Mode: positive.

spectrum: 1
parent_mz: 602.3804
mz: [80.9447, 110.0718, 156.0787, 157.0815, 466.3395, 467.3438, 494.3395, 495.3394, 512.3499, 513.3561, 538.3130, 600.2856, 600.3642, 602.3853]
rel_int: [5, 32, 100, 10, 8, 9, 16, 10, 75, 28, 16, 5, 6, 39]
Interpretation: C33H52N3O7+; most likely C33H51N3O7 as [M+H]+. No structure assigned. Likely class: Steroids and steroid derivatives. Eluted at 279 s.
Assigned peaks: m/z 110.0718 C5H8N3+; m/z 494.3395 C30H44N3O3+; m/z 512.3499 C30H46N3O4+ loss of C3H6O3; m/z 602.3853 C33H52N3O7+ precursor

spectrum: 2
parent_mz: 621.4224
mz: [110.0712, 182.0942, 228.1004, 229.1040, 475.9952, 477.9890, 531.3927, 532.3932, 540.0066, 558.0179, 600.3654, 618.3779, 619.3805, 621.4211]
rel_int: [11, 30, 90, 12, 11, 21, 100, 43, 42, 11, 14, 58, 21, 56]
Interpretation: Low-mass fragments fit 110.0712 C5H8N3+. Eluted at 287 s.

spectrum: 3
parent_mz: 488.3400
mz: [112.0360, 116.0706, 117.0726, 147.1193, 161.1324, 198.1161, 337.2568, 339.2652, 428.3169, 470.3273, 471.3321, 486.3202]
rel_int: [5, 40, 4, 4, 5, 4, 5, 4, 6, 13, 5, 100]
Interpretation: Ion formula C29H46NO5+; adduct and structure open. A better scan would help confirm this. Eluted at 296 s.

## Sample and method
MS platform: maXis
Method: maXis Q-ToF LC-MS/MS
Material: synthetic conjugated bile acid mixture (bile acids CA, CDCA, DCA, HDCA, UDCA, muricholic acids with amino acids)
Run type: standard
Project: Synthetic Conjugated Bile Acid Mixtures qtof
Accession: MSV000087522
